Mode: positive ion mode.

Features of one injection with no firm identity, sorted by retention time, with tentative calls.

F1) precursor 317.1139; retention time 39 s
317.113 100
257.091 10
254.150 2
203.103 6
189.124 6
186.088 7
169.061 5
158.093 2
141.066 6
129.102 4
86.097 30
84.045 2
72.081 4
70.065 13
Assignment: Best ion formula, uncertain: C11H22N2NaO5S+. Another ion of the same compound would help confirm this.
Assigned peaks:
  317.113: C11H22N2NaO5S+ precursor
  203.103: C8H15N2O4+
  189.124: C8H17N2O3+
  169.061: C7H9N2O3+
  141.066: C6H9N2O2+
  129.102: C6H13N2O+
  86.097: C5H12N+
  84.045: C4H6NO+
  72.081: C4H10N+
  70.065: C4H8N+

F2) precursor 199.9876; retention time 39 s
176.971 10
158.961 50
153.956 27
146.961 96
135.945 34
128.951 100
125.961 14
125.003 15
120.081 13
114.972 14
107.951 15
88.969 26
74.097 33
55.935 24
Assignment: Likely inorganic or metal-containing ion.

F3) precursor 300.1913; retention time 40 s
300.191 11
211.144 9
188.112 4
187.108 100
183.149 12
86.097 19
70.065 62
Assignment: Ion C14H26N3O4+, likely [M+H]+ of C14H25N3O4; structure open. Likely class: Carboxylic acids and derivatives.
Assigned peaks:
  300.191: C14H26N3O4+ precursor
  211.144: C11H19N2O2+ (C3H7NO2 lost)
  187.108: C8H15N2O3+
  183.149: C10H19N2O+
  86.097: C5H12N+
  70.065: C4H8N+
Possible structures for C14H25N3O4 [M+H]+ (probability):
  Ile-Pro-Ala, CCC(C)C(N)C(=O)N1CCCC1C(=O)NC(C)C(=O)O 16%
  Leu-Pro-Ala, CC(C)CC(N)C(=O)N1CCCC1C(=O)NC(C)C(=O)O 11%
  other 73%

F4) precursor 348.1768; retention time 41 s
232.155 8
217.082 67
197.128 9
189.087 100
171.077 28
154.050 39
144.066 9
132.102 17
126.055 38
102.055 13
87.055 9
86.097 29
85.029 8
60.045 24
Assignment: Tentatively Ser-Glu-Ile, CCC(C)C(NC(=O)C(CCC(=O)O)NC(=O)C(N)CO)C(=O)O or a related isomer (C14H25N3O7, [M+H]+). Likely class: Carboxylic acids and derivatives.
Assigned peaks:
  232.155: C11H22NO4+
  217.082: C8H13N2O5+
  197.128: C10H17N2O2+
  189.087: C7H13N2O4+
  171.077: C7H11N2O3+
  154.050: C7H8NO3+
  144.066: C6H10NO3+
  132.102: C6H14NO2+
  126.055: C6H8NO2+
  102.055: C4H8NO2+
  87.055: C3H7N2O+
  86.097: C5H12N+
  85.029: C4H5O2+
  60.045: C2H6NO+
Possible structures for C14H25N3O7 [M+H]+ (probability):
  Ser-Glu-Leu, CC(C)CC(NC(=O)C(CCC(=O)O)NC(=O)C(N)CO)C(=O)O 24%
  Ser-Glu-Ile, CCC(C)C(NC(=O)C(CCC(=O)O)NC(=O)C(N)CO)C(=O)O 7%
  other 69%

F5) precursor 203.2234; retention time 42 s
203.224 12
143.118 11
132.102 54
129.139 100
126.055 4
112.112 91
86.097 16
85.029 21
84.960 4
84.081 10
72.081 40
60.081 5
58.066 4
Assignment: The ion is C10H27N4+. A better scan would help confirm this. Much of the strong signal is not assigned to this ion.

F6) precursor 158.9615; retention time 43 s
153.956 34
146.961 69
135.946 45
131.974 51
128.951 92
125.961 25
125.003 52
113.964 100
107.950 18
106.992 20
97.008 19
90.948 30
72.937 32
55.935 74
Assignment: Likely inorganic or metal-containing ion.

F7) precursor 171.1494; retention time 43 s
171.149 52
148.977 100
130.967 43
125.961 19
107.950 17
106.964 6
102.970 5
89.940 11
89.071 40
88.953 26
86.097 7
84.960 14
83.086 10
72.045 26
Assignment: Best ion formula, uncertain: C9H19N2O+. Much of the strong signal is not assigned to this ion.

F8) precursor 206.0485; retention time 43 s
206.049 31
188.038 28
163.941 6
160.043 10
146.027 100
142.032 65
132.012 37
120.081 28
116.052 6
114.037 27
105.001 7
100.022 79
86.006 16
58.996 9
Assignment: Ion C7H12NO4S+, likely [M+H]+ of C7H11NO4S; structure open. Likely class: Carboxylic acids and derivatives.
Assigned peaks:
  206.049: C7H12NO4S+ precursor
  188.038: C7H10NO3S+ (H2O lost)
  160.043: C6H10NO2S+ (CH2O2 lost)
  146.027: C5H8NO2S+ (C2H4O2 lost)
  142.032: C6H8NOS+ (CH2O2 + H2O lost)
  132.012: C4H6NO2S+ (C3H6O2 lost)
  116.052: C5H10NS+ (C2H2O4 lost)
  114.037: C5H8NS+ (C2H4O4 lost)
  105.001: C3H5O2S+
  100.022: C4H6NS+
  86.006: C3H4NS+
  58.996: C2H3S+
Possible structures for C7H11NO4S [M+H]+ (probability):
  CC(C(=O)O)C1NC(C(=O)O)CS1 (in silico) 9%
  CC(=O)C(O)C1NC(C(=O)O)CS1 (in silico) 6%
  other 85%

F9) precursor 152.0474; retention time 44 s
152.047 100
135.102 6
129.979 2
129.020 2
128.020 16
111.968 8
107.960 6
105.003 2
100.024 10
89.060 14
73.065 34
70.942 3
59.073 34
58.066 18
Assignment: Best ion formula, uncertain: C6H11KNO+. Another ion of the same compound would help confirm this.
Assigned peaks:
  152.047: C6H11KNO+ precursor
  73.065: C4H9O+ (C2H2KN lost)
  58.066: C3H8N+ (C3H3KO lost)

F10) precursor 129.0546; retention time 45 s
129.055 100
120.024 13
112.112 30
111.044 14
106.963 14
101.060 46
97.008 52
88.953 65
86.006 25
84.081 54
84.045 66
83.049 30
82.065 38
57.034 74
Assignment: Neutral losses: H2O to 111.044, CO to 101.060, CH2O2 to 83.049. Low-mass fragments fit 111.044 C6H7O2+, 101.060 C5H9O2+, 84.045 C4H6NO+, 83.049 C5H7O+, 57.034 C3H5O+.

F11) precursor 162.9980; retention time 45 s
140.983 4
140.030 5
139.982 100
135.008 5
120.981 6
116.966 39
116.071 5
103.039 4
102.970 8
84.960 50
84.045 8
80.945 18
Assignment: Likely inorganic or metal-containing ion. A better scan would help confirm this.

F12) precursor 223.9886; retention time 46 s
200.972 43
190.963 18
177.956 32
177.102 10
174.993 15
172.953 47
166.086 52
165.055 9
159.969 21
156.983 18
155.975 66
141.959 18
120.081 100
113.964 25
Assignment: Likely inorganic or metal-containing ion.

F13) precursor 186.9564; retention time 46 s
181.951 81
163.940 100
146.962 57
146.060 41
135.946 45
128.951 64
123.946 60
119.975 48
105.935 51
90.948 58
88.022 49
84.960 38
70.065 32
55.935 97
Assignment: Likely inorganic or metal-containing ion.

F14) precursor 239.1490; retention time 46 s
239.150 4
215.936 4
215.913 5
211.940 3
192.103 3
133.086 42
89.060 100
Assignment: [M+H]+ of C10H22O6, probably pentaethylene glycol, OCCOCCOCCOCCOCCO.
Assigned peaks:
  239.150: C10H23O6+ precursor
  133.086: C6H13O3+
  89.060: C4H9O2+
Possible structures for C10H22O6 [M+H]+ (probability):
  pentaethylene glycol, OCCOCCOCCOCCOCCO 71%
  other 29%

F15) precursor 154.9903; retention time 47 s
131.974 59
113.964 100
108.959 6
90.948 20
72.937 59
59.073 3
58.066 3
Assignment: Likely inorganic or metal-containing ion.

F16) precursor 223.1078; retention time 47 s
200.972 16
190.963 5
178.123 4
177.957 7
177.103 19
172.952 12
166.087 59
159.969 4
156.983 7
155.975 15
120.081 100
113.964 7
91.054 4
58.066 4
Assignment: [M+H]+ of C11H14N2O3; probably Glycyl-phenylalanine, NCC(=O)NC(Cc1ccccc1)C(=O)O or a near isomer. Likely class: Carboxylic acids and derivatives.
Assigned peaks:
  177.103: C10H13N2O+ (CH2O2 lost)
  166.087: C9H12NO2+ (C2H3NO lost)
  120.081: C8H10N+
  58.066: C3H8N+
Possible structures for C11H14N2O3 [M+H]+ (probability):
  Glycyl-phenylalanine, NCC(=O)NC(Cc1ccccc1)C(=O)O 87%
  other 13%

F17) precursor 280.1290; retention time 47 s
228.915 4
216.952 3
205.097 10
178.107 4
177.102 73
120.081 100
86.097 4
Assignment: Tentatively Gly-Phe-Gly, NCC(=O)NC(Cc1ccccc1)C(=O)NCC(=O)O or a related isomer (C13H17N3O4, [M+H]+).
Assigned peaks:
  205.097: C11H13N2O2+ (C2H5NO2 lost)
  177.102: C10H13N2O+
  120.081: C8H10N+
Possible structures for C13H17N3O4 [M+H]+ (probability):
  Gly-Phe-Gly, NCC(=O)NC(Cc1ccccc1)C(=O)NCC(=O)O 67%
  Phe-Gly-Gly, NC(Cc1ccccc1)C(=O)NCC(=O)NCC(=O)O 3%
  other 30%

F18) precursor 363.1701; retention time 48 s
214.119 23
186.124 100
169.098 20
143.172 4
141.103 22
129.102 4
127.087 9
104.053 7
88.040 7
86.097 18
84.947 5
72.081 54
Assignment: Tentatively Asn-Val-Met, CSCCC(NC(=O)C(NC(=O)C(N)CC(N)=O)C(C)C)C(=O)O or a related isomer (C14H26N4O5S, [M+H]+). Likely class: Polypeptides.
Assigned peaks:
  214.119: C9H16N3O3+
  186.124: C8H16N3O2+
  169.098: C8H13N2O2+
  141.103: C7H13N2O+
  129.102: C6H13N2O+
  127.087: C6H11N2O+
  104.053: C4H10NS+
  88.040: C3H6NO2+
  86.097: C5H12N+
  72.081: C4H10N+
Possible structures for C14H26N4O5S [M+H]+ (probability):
  Asn-Val-Met, CSCCC(NC(=O)C(NC(=O)C(N)CC(N)=O)C(C)C)C(=O)O 60%
  other 40%

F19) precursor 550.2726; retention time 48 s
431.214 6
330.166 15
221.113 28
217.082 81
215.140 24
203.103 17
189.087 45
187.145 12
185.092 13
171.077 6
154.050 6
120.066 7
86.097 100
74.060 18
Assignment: Best ion formula, uncertain: C22H40N5O11+. A better scan would help confirm this.
Assigned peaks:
  431.214: C18H31N4O8+
  330.166: C14H24N3O6+
  221.113: C8H17N2O5+
  217.082: C8H13N2O5+
  215.140: C10H19N2O3+
  203.103: C8H15N2O4+
  189.087: C7H13N2O4+
  187.145: C9H19N2O2+
  185.092: C8H13N2O3+
  171.077: C7H11N2O3+
  154.050: C7H8NO3+
  120.066: C4H10NO3+
  86.097: C5H12N+
  74.060: C3H8NO+

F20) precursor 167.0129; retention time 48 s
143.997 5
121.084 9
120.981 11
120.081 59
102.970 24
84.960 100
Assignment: Likely calcium adduct ion: CaC5H7N2O2+.

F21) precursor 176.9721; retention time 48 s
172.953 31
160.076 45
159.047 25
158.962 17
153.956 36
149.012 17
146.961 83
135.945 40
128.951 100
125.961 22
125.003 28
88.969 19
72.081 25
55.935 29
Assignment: Likely iron adduct ion: FeC3H7NO4+. A better scan would help confirm this.

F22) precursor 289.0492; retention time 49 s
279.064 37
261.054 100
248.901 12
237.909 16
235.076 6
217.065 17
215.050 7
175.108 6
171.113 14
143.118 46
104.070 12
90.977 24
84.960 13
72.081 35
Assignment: Neutral losses: CO to 261.054. Low-mass fragments fit 104.070 C4H10NO2+, 72.081 C4H10N+.

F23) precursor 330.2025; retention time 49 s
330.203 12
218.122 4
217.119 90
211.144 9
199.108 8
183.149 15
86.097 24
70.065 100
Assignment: Tentatively Ile-Pro-Thr, CCC(C)C(N)C(=O)N1CCCC1C(=O)NC(C(=O)O)C(C)O or a related isomer (C15H27N3O5, [M+H]+). Likely class: Carboxylic acids and derivatives.
Assigned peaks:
  330.203: C15H28N3O5+ precursor
  217.119: C9H17N2O4+
  211.144: C11H19N2O2+
  199.108: C9H15N2O3+
  183.149: C10H19N2O+
  86.097: C5H12N+
  70.065: C4H8N+
Possible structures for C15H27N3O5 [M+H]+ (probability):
  Ile-Pro-Thr, CCC(C)C(N)C(=O)N1CCCC1C(=O)NC(C(=O)O)C(C)O 61%
  Leu-Pro-Thr, CC(C)CC(N)C(=O)N1CCCC1C(=O)NC(C(=O)O)C(C)O 12%
  other 27%

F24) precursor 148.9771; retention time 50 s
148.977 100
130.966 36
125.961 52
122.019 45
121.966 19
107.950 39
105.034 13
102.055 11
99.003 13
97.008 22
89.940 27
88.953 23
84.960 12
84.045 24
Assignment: Likely iron adduct ion: FeC2H7NO3+.

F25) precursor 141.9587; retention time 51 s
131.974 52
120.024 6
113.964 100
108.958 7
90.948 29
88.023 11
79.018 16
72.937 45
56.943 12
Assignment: Likely inorganic or metal-containing ion.

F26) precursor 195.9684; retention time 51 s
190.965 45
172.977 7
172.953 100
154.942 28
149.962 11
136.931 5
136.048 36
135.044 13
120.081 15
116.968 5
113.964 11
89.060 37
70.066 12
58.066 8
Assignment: Likely inorganic or metal-containing ion.

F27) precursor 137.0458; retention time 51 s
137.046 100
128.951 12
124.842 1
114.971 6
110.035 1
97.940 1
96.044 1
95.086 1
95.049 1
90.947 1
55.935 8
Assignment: Best ion formula, uncertain: C5H5N4O+. A better scan would help confirm this.

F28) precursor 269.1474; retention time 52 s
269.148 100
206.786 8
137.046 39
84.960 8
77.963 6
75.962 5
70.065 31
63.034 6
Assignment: The ion is C11H22N2NaO4+. Another ion of the same compound would help confirm this.

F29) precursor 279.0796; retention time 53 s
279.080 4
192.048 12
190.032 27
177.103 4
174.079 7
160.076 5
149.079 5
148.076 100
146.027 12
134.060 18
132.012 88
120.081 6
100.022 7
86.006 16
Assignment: Tentatively O=C(O)C1CSC(Cc2c[nH]c3ccc(O)cc23)N1 (C13H14N2O3S, [M+H]+). Likely class: Carboxylic acids and derivatives.
Assigned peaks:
  279.080: C13H15N2O3S+ precursor
  192.048: C10H10NOS+ (C3H5NO2 lost)
  190.032: C10H8NOS+ (C3H7NO2 lost)
  177.103: C10H13N2O+
  160.076: C10H10NO+
  148.076: C9H10NO+
  146.027: C5H8NO2S+
  134.060: C8H8NO+
  132.012: C4H6NO2S+
  120.081: C8H10N+
  100.022: C4H6NS+
  86.006: C3H4NS+
Possible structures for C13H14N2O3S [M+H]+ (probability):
  O=C(O)C1CSC(Cc2c[nH]c3ccc(O)cc23)N1 70%
  other 30%
